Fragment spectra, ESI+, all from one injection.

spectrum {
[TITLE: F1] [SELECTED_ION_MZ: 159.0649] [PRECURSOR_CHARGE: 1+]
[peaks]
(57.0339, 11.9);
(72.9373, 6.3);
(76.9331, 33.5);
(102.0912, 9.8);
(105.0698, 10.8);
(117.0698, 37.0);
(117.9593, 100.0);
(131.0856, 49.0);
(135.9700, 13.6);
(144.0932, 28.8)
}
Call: Likely inorganic or metal-containing ion. This scan alone may not settle the call. (p = 0.78). It comes off at 6.2 min.

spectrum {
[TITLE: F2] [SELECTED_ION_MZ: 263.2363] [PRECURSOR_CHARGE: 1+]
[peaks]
(67.0545, 30.1) <C5H7+ loss of C13H24O>;
(81.0699, 49.9) <C6H9+ loss of C12H22O>;
(93.0698, 26.0) <C7H9+ loss of C11H22O>;
(95.0854, 55.6) <C7H11+ loss of C11H20O>;
(109.1011, 39.6) <C8H13+ loss of C10H18O>;
(121.1010, 28.4) <C9H13+ loss of C9H18O>;
(133.1010, 28.4) <C10H13+ loss of C8H18O>;
(147.1165, 24.1) <C11H15+ loss of C7H16O>;
(245.2258, 61.4) <C18H29+ loss of H2O>;
(263.2366, 100.0) <C18H31O+ (precursor)>
}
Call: Ion formula C18H31O+; adduct and structure open. (p = 1.00). It comes off at 6.0 min.

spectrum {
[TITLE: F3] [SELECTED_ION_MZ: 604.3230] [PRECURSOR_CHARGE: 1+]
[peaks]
(91.9112, 3.5);
(130.1588, 2.4);
(151.1951, 2.6);
(181.1066, 2.9);
(214.0473, 100.0) <C10H9NNaO3+>;
(215.0510, 3.7);
(362.7708, 2.9);
(404.8971, 3.4);
(413.2659, 27.4) <C24H38NaO4+ loss of C10H9NO3>;
(604.3233, 21.5) <C34H47NNaO7+ (precursor)>
}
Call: Best ion formula, uncertain: C34H47NNaO7+. (p = 0.64). It comes off at 5.9 min.
Structure candidates for C34H47NO7 [M+Na]+, most likely first: CC(CCC(=O)O)C1CCC2C3C(O)CC4CC(OC(=O)CC5C(=O)Nc6ccccc65)CCC4(C)C3CC(O)C12C (in silico): 0.23; none of these: 0.77

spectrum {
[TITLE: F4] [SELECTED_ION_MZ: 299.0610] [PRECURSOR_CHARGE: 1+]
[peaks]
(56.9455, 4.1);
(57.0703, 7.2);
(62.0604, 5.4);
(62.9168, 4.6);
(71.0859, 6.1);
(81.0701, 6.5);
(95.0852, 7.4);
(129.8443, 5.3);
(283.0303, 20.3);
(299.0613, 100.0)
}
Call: Likely metal adduct ion. This scan alone may not settle the call. (p = 0.73). It comes off at 5.9 min.

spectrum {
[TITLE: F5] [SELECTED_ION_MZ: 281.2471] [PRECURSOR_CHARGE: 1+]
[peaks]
(67.0544, 29.2) <C5H7+>;
(69.0701, 53.2) <C5H9+>;
(73.0470, 32.8);
(81.0701, 100.0) <C6H9+>;
(95.0852, 58.8) <C7H11+ loss of C11H22O2>;
(96.1259, 24.2);
(180.9856, 26.2);
(266.9972, 47.2)
}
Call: Ion formula C18H33O2+; adduct and structure open. (p = 1.00). It comes off at 5.9 min.

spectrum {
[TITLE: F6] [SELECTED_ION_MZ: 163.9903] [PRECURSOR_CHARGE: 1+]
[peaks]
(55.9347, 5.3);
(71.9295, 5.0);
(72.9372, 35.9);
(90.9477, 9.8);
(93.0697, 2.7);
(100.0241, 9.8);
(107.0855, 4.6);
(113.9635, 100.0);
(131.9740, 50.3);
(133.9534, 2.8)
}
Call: Likely inorganic or metal-containing ion. (p = 0.80). It comes off at 5.9 min.

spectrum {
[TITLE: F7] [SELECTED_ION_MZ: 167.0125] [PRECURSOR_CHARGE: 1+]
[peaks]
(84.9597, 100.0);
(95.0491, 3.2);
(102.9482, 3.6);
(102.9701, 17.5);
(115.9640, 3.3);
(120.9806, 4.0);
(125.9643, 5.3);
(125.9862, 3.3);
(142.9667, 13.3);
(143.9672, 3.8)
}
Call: Likely inorganic or metal-containing ion. (p = 0.80). It comes off at 6.0 min.

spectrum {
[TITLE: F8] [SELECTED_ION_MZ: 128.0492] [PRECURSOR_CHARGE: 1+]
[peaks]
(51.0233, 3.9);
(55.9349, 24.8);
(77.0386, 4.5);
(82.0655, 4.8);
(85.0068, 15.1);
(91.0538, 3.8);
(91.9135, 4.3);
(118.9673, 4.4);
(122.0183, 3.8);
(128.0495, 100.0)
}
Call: Ion formula C9H6N+; adduct and structure open. This ion alone may not settle the call. It comes off at 5.9 min.

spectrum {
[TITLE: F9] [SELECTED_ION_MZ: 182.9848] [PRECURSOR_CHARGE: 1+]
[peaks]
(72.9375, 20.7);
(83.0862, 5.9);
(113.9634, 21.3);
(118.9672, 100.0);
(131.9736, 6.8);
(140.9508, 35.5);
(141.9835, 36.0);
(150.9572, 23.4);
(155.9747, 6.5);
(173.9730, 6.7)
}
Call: Likely inorganic or metal-containing ion. (p = 0.80). It comes off at 6.2 min.

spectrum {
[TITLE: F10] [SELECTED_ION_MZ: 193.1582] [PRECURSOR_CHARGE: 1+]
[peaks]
(58.0656, 32.4);
(93.0699, 25.5) <C7H9+ loss of C6H12O>;
(111.9683, 34.8);
(119.0855, 32.1) <C9H11+ loss of C4H10O>;
(133.1008, 37.1) <C10H13+ loss of C3H8O>;
(135.0438, 100.0);
(135.1168, 34.6) <C10H15+ loss of C3H6O>;
(147.1168, 23.6) <C11H15+ loss of C2H6O>;
(175.1478, 65.1) <C13H19+ loss of H2O>;
(193.1581, 43.6) <C13H21O+ (precursor)>
}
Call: Ion C13H21O+, likely [M+H]+ of C13H20O; structure open. (p = 0.73). It comes off at 6.2 min.
Structure candidates for C13H20O [M+H]+, most likely first: Ionone, CC(=O)C=CC1C(C)=CCCC1(C)C: 0.18; none of these: 0.82

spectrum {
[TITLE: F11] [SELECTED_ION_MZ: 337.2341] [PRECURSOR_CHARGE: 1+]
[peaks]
(67.0546, 11.7) <C5H7+>;
(69.0700, 9.7) <C5H9+>;
(70.0990, 5.3);
(81.0699, 13.1) <C6H9+>;
(93.0697, 7.6) <C7H9+>;
(95.0854, 7.0) <C7H11+>;
(107.0854, 12.1) <C8H11+>;
(109.1008, 7.7) <C8H13+>;
(291.9632, 5.8);
(337.2351, 100.0) <C18H34NaO4+ (precursor)>
}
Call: Best ion formula, uncertain: C18H34NaO4+. (p = 0.52). It comes off at 6.1 min.

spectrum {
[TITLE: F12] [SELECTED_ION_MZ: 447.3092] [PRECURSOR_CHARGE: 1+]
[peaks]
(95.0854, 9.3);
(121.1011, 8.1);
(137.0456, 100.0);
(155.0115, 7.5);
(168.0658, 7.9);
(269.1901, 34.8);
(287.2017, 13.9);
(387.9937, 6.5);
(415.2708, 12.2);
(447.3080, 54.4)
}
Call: Ion formula C27H43O5+; adduct and structure open. This scan alone may not settle the call. It comes off at 5.9 min.

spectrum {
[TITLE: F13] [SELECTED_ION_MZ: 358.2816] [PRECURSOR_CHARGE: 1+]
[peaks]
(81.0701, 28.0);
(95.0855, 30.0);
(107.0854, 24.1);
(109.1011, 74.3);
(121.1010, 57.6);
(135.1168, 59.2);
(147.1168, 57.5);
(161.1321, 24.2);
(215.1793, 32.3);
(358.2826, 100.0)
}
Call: Tentatively ChenoDeoxyCholic acid, CC(CCC(=O)O)C1CCC2C3C(O)CC4CC(O)CCC4(C)C3CCC12C or a related isomer (C24H40O4, [M+H-2H2O]+). The selected precursor is its M+1 isotope peak. (p = 0.55). It comes off at 5.9 min.

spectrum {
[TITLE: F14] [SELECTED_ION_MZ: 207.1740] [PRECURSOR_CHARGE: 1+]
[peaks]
(84.9598, 100.0);
(95.0854, 48.9) <C7H11+ loss of C7H12O>;
(107.0854, 35.5) <C8H11+ loss of C6H12O>;
(109.1010, 35.4) <C8H13+ loss of C6H10O>;
(115.9639, 55.4);
(119.0852, 38.5) <C9H11+ loss of C5H12O>;
(147.1167, 50.0) <C11H15+ loss of C3H8O>;
(149.1325, 91.7) <C11H17+ loss of C3H6O>;
(189.1640, 77.4) <C14H21+ loss of H2O>;
(207.1740, 89.5) <C14H23O+ (precursor)>
}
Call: Ion formula C14H23O+; adduct and structure open. (p = 0.92). It comes off at 6.2 min.

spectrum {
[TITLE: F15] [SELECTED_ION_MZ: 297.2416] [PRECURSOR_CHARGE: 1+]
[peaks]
(67.0547, 37.2) <C5H7+>;
(81.0702, 68.8) <C6H9+>;
(85.1015, 73.4) <C6H13+>;
(93.0700, 28.7) <C7H9+>;
(95.0857, 91.6) <C7H11+>;
(113.0963, 38.8) <C7H13O+ loss of C11H20O2>;
(133.1022, 28.6);
(232.9285, 34.0);
(279.2324, 82.5) <C18H31O2+ loss of H2O>;
(283.0308, 100.0)
}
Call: Ion formula C18H33O3+; adduct and structure open. (p = 1.00). It comes off at 5.9 min.

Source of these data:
Source: Mus musculus
Instrument: Q Exactive
Study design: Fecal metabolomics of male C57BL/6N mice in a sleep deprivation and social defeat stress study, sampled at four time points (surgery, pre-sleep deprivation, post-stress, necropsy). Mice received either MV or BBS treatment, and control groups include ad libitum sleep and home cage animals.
Sample metadata: latitude and longitude as deposited: 42.06 N, 87.67 W; treatment: MV; time: necropsy; extract: methanol-water (1:1); sleep: ad libitum; method: C18 reverse phase, positive mode, Q Exactive; material: stool; strain: C57BL/6N
Title: ONR Primary - Stool
